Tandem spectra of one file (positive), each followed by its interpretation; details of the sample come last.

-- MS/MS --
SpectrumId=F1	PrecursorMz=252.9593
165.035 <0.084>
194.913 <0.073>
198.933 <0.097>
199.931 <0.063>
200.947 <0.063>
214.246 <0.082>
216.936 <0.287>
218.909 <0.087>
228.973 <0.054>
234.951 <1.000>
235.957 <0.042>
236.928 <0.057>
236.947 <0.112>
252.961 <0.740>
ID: Reads as inorganic or metal-containing ion. Estimated probability 0.80. Elutes at 92 s.

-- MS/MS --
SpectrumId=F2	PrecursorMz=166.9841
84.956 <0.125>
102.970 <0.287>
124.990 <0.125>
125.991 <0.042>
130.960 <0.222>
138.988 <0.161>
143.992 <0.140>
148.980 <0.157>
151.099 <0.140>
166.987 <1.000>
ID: Reads as inorganic or metal-containing ion. This scan alone may not settle the call. Estimated probability 0.54. Elutes at 100 s.

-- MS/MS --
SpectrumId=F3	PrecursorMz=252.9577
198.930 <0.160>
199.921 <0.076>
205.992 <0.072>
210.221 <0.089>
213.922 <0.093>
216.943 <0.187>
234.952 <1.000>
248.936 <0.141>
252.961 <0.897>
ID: Reads as inorganic or metal-containing ion. Estimated probability 0.80. Elutes at 93 s.

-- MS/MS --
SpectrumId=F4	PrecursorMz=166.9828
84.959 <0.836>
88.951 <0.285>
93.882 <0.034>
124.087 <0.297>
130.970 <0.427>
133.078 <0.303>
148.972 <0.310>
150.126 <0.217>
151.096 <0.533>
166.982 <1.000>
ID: Reads as inorganic or metal-containing ion. This scan alone may not settle the call. Estimated probability 0.71. Elutes at 102 s.

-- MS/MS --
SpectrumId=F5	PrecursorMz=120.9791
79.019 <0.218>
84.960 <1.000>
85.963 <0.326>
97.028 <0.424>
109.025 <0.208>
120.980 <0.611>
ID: Reads as inorganic or metal-containing ion. This scan alone may not settle the call. Estimated probability 0.68. Elutes at 87 s.

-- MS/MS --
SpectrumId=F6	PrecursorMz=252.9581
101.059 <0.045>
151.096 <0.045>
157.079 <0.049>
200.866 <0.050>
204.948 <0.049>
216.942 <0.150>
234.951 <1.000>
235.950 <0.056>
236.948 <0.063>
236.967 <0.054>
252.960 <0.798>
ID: Reads as inorganic or metal-containing ion. Estimated probability 0.80. Elutes at 97 s.

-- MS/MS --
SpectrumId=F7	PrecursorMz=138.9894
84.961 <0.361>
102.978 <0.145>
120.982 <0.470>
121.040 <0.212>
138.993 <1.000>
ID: Reads as inorganic or metal-containing ion. Estimated probability 0.80. Elutes at 88 s.

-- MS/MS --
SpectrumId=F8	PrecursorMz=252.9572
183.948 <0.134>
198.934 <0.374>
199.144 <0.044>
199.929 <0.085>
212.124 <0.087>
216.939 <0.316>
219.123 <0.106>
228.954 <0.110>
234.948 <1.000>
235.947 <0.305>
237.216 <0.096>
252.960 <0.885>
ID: Reads as inorganic or metal-containing ion. Estimated probability 0.80. Elutes at 96 s.

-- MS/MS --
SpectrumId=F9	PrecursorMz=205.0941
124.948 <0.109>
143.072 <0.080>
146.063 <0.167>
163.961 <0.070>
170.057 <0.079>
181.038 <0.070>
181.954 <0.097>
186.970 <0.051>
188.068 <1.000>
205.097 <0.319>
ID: Losses from the precursor: NH3 to 188.068. Formula candidates: C9H12F3N2+ 0.19. Elutes at 79 s.

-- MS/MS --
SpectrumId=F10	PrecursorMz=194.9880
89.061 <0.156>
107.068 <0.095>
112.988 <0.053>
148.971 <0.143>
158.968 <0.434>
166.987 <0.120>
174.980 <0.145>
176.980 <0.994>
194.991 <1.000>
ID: Reads as inorganic or metal-containing ion. Estimated probability 0.80. Elutes at 93 s.

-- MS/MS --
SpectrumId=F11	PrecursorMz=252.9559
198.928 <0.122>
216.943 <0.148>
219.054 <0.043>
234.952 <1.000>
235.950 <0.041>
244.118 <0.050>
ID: Reads as inorganic or metal-containing ion. Estimated probability 0.80. Elutes at 99 s.

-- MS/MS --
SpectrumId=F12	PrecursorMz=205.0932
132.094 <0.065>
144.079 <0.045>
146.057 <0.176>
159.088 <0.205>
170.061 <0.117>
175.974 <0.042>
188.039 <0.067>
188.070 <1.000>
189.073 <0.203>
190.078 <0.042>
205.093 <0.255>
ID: Losses from the precursor: CH2O2 to 159.088. Formula candidates: C9H12F3N2+ 0.20. Elutes at 82 s.

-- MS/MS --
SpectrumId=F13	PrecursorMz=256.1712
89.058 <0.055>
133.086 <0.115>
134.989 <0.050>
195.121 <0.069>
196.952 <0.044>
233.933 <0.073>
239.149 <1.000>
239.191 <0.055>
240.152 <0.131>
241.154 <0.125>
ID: Formula candidates: C14H26NOS+ 0.63. If right, neutral C14H25NOS, [M+H]+. Assuming C14H26NOS+: assigned ions: 239.149 C14H23OS+, 195.121 C12H19S+. Elutes at 89 s.

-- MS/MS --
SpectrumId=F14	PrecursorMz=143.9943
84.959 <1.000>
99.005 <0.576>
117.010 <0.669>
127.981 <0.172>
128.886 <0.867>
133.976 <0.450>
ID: Reads as inorganic or metal-containing ion. This scan alone may not settle the call. Estimated probability 0.67. Elutes at 95 s.

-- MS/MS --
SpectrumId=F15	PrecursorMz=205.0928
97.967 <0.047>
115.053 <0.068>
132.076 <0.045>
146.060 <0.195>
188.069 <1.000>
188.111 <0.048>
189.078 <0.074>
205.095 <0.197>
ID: Formula candidates: C9H12F3N2+ 0.42. Elutes at 77 s.

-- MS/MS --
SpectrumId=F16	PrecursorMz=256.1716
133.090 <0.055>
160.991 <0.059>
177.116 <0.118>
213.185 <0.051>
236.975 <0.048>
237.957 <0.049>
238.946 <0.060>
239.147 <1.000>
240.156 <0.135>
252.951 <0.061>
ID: Losses from the precursor: NH3 to 239.147. Formula candidates: C14H26NOS+ 0.20. Elutes at 91 s.

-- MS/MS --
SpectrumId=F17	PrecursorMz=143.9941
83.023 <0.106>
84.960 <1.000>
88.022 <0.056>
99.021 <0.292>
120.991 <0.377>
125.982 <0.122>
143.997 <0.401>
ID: Reads as inorganic or metal-containing ion. This scan alone may not settle the call. Estimated probability 0.72. Elutes at 93 s.

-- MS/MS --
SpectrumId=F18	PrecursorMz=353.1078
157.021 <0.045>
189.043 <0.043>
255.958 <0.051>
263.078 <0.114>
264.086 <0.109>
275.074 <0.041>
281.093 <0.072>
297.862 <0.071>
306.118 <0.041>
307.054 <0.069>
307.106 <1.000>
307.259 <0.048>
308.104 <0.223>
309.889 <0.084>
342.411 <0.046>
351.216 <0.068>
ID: Formula candidates: C14H17N4O7+ 0.10. Elutes at 92 s.

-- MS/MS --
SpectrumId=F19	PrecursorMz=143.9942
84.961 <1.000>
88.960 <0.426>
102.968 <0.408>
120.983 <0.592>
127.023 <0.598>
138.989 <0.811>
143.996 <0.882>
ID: Reads as inorganic or metal-containing ion. Estimated probability 0.80. Elutes at 96 s.

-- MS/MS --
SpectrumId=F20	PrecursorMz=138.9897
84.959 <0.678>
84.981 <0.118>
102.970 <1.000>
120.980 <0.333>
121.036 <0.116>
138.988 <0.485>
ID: Reads as inorganic or metal-containing ion. Estimated probability 0.80. Elutes at 86 s.

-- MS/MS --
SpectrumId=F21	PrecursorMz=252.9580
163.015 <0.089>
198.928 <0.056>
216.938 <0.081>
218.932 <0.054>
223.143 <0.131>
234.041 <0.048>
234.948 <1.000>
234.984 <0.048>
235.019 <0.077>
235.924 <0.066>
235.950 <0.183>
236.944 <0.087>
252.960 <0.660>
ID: Reads as inorganic or metal-containing ion. Estimated probability 0.80. Elutes at 79 s.

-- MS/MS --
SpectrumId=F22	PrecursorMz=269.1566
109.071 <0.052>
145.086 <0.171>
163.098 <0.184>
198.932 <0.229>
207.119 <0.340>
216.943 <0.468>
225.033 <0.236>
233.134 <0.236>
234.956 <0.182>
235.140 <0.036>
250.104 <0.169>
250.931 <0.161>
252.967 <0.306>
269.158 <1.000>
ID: Best ion formula, uncertain: C11H25O7+. This scan alone may not settle the call. Some main peaks are unassigned, so the spectrum may be mixed. Elutes at 94 s.

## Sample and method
Organism: Homo sapiens
MS platform: maXis
Study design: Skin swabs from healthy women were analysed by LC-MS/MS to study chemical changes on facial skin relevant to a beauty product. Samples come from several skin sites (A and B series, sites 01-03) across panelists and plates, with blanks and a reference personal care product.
Sample metadata: material: facial skin swab; extract: ethanol-water 1:1; method: C18 reverse phase, ESI positive, maXis; clinical group: healthy
Title: Shiseido skin samples
